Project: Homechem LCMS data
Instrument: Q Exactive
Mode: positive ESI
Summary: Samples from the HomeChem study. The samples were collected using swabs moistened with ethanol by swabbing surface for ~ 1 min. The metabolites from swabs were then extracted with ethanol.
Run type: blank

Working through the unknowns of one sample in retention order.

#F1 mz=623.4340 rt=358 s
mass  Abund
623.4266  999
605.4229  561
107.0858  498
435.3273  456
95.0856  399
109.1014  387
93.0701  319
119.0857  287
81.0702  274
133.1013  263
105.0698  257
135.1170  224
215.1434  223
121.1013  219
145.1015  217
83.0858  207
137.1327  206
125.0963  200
Losses from the precursor: H2O to 605.4229. Tentative formulas, best first: C39H59O6+ 0.57. Under C39H59O6+: assigned ions: 605.4229 C39H57O5+, 435.3273 C30H43O2+, 215.1434 C15H19O+, 137.1327 C10H17+, 135.1170 C10H15+, 119.0857 C9H11+, 109.1014 C8H13+, 107.0858 C8H11+, 105.0698 C8H9+, 95.0856 C7H11+, 93.0701 C7H9+, 83.0858 C6H11+, 81.0702 C6H9+. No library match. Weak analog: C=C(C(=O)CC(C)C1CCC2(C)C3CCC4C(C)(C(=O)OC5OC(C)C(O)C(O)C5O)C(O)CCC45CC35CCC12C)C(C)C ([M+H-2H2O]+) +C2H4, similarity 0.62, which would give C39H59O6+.

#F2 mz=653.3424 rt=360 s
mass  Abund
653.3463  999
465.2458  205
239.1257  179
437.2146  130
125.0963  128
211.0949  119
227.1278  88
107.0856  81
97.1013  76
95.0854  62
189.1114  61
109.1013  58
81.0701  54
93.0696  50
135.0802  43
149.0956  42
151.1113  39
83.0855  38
Small ions: 109.1013 C8H13+, 107.0856 C8H11+, 97.1013 C7H13+, 95.0854 C7H11+, 93.0696 C7H9+, 83.0855 C6H11+, 81.0701 C6H9+. No confident formula. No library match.

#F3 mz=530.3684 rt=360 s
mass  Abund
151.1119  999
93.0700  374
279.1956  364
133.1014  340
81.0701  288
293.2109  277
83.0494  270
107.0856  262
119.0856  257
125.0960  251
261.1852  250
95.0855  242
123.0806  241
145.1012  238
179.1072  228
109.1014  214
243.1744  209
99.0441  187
Tentative formulas, best first: C28H52NO8+ 0.68. Under C28H52NO8+: assigned ions: 293.2109 C18H29O3+, 279.1956 C17H27O3+, 261.1852 C17H25O2+, 243.1744 C17H23O+, 179.1072 C11H15O2+, 151.1119 C10H15O+, 119.0856 C9H11+, 109.1014 C8H13+, 107.0856 C8H11+, 99.0441 C5H7O2+, 95.0855 C7H11+, 93.0700 C7H9+, 83.0494 C5H7O+, 81.0701 C6H9+. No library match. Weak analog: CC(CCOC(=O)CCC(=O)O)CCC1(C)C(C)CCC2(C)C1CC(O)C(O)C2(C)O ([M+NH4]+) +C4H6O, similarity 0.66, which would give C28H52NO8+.

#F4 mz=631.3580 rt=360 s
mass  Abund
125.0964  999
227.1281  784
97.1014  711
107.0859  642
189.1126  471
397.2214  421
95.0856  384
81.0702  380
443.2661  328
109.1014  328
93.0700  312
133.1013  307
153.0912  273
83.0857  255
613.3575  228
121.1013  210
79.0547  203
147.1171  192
Small ions: 109.1014 C8H13+, 107.0859 C8H11+, 97.1014 C7H13+, 95.0856 C7H11+, 93.0700 C7H9+, 83.0857 C6H11+, 81.0702 C6H9+, 79.0547 C6H7+. No confident formula. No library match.

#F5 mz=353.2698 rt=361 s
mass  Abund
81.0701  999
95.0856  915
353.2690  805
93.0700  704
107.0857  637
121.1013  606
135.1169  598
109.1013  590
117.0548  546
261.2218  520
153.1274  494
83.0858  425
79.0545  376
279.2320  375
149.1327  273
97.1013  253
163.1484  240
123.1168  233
Tentatively the lipid MG 18:3 (C21H36O4, [M+H]+). Estimated probability 0.55.
Assigned peaks: m/z 79.0545 C6H7+; m/z 81.0701 C6H9+; m/z 83.0858 C6H11+; m/z 93.0700 C7H9+; m/z 95.0856 C7H11+; m/z 97.1013 C7H13+; m/z 107.0857 C8H11+; m/z 109.1013 C8H13+; m/z 117.0548 C5H9O3+; m/z 123.1168 C9H15+; m/z 135.1169 C10H15+; m/z 149.1327 C11H17+; m/z 153.1274 C10H17O+; m/z 163.1484 C12H19+; m/z 261.2218 C18H29O+ (C3H8O3 lost); m/z 279.2320 C18H31O2+ (C3H6O2 lost); m/z 353.2690 C21H37O4+ precursor

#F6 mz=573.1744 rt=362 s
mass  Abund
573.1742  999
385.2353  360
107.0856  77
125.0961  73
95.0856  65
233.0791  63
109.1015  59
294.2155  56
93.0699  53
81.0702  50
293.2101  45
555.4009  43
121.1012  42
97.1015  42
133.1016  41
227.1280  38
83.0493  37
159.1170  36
Ion C30H30NaO10+, likely [M+Na]+ of C30H30O10; structure open. Another ion of the same compound would help confirm this. Estimated probability 0.79.
Assigned peaks: m/z 81.0702 C6H9+; m/z 83.0493 C5H7O+; m/z 93.0699 C7H9+; m/z 95.0856 C7H11+; m/z 97.1015 C7H13+; m/z 107.0856 C8H11+; m/z 109.1015 C8H13+; m/z 159.1170 C12H15+; m/z 227.1280 C12H19O4+; m/z 233.0791 C11H14NaO4+; m/z 573.1742 C30H30NaO10+ precursor

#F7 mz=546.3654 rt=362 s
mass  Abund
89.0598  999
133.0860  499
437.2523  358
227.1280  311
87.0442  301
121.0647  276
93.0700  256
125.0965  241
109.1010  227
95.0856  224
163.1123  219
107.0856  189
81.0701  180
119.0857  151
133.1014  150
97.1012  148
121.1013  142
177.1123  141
Ion C28H52NO9+, likely [M+NH4]+ of C28H48O9; structure open. This scan alone may not settle the call. Estimated probability 0.80.
Possible structures for C28H48O9 [M+NH4]+ (probability): CC(C)(C)CC(C)(C)c1ccc(OCCOCCOCCOCCOCCOCCOCC(=O)O)cc1 (in silico) (0.16); CCCCCCCCc1ccc(OCCOCCOCCOCCOCCOCCOCC(=O)O)cc1 (0.04); not listed (0.80)
Assigned peaks: m/z 81.0701 C6H9+; m/z 87.0442 C4H7O2+; m/z 89.0598 C4H9O2+; m/z 93.0700 C7H9+; m/z 95.0856 C7H11+; m/z 97.1012 C7H13+; m/z 107.0856 C8H11+; m/z 109.1010 C8H13+; m/z 119.0857 C9H11+; m/z 121.0647 C8H9O+; m/z 163.1123 C11H15O+; m/z 177.1123 C8H17O4+; m/z 227.1280 C12H19O4+

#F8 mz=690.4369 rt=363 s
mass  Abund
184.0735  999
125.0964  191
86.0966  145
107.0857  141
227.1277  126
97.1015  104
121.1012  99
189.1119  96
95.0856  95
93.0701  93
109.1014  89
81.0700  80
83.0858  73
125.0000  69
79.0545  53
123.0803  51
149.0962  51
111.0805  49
Small ions: 109.1014 C8H13+, 107.0857 C8H11+, 97.1015 C7H13+, 95.0856 C7H11+, 93.0701 C7H9+, 86.0966 C5H12N+, 83.0858 C6H11+, 81.0700 C6H9+, 79.0545 C6H7+. Tentative formulas, best first: C42H60NO7+ 0.35; C35H65NO10P+ 0.17. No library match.

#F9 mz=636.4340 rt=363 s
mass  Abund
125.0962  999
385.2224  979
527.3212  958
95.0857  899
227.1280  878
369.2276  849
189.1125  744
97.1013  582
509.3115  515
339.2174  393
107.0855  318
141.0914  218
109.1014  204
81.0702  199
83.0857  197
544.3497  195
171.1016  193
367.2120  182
Small ions: 141.0914 C8H13O2+, 109.1014 C8H13+, 107.0855 C8H11+, 97.1013 C7H13+, 95.0857 C7H11+, 83.0857 C6H11+, 81.0702 C6H9+. No confident formula. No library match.

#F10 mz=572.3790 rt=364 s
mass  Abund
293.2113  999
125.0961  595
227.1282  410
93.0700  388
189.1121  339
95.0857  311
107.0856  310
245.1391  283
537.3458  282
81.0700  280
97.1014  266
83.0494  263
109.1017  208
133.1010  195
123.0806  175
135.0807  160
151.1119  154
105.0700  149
Ion C30H54NO9+, likely [M+NH4]+ of C30H50O9; structure open. Estimated probability 0.81.
Assigned peaks: m/z 81.0700 C6H9+; m/z 83.0494 C5H7O+; m/z 93.0700 C7H9+; m/z 95.0857 C7H11+; m/z 97.1014 C7H13+; m/z 105.0700 C8H9+; m/z 107.0856 C8H11+; m/z 109.1017 C8H13+; m/z 151.1119 C10H15O+; m/z 189.1121 C9H17O4+; m/z 227.1282 C12H19O4+; m/z 245.1391 C12H21O5+; m/z 293.2113 C18H29O3+

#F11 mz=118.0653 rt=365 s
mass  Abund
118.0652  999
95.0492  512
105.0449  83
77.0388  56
Ion formula probably C8H8N+.

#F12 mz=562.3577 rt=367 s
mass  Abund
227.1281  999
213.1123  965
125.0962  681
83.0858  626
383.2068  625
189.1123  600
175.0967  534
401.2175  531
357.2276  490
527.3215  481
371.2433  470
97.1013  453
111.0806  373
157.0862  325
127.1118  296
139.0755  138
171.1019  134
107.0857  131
Ion formula probably C28H52NO10+.
Assigned peaks: m/z 83.0858 C6H11+; m/z 97.1013 C7H13+; m/z 107.0857 C8H11+; m/z 111.0806 C7H11O+; m/z 127.1118 C8H15O+; m/z 139.0755 C8H11O2+; m/z 157.0862 C8H13O3+; m/z 171.1019 C9H15O3+; m/z 175.0967 C8H15O4+; m/z 189.1123 C9H17O4+; m/z 213.1123 C11H17O4+; m/z 227.1281 C12H19O4+; m/z 357.2276 C19H33O6+; m/z 371.2433 C20H35O6+; m/z 401.2175 C20H33O8+; m/z 527.3215 C28H47O9+ (H2O + NH3 lost)

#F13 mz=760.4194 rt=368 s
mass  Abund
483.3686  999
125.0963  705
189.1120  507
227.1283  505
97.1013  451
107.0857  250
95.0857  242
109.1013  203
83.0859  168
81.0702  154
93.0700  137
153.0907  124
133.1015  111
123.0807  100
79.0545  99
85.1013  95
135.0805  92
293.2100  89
Small ions: 109.1013 C8H13+, 107.0857 C8H11+, 97.1013 C7H13+, 95.0857 C7H11+, 93.0700 C7H9+, 85.1013 C6H13+, 83.0859 C6H11+, 81.0702 C6H9+, 79.0545 C6H7+. No confident formula. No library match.

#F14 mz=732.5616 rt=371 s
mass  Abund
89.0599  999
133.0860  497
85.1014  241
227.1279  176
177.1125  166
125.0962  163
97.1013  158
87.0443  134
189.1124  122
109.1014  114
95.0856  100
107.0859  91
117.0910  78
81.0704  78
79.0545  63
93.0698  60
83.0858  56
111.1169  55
Tentative formulas, best first: C40H78NO10+ 0.79. Under C40H78NO10+: fragments: 227.1279 C12H19O4+, 189.1124 C9H17O4+, 117.0910 C6H13O2+, 111.1169 C8H15+, 109.1014 C8H13+, 107.0859 C8H11+, 97.1013 C7H13+, 95.0856 C7H11+, 93.0698 C7H9+, 87.0443 C4H7O2+, 85.1014 C6H13+, 83.0858 C6H11+, 81.0704 C6H9+, 79.0545 C6H7+. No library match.

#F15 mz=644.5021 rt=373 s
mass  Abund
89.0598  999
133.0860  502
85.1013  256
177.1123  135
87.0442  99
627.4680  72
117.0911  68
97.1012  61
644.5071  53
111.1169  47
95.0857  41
Small ions: 117.0911 C6H13O2+, 97.1012 C7H13+, 89.0598 C4H9O2+, 87.0442 C4H7O2+, 85.1013 C6H13+. Possible markers: 89.0598 (polyethylene glycol unit). No confident formula. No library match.
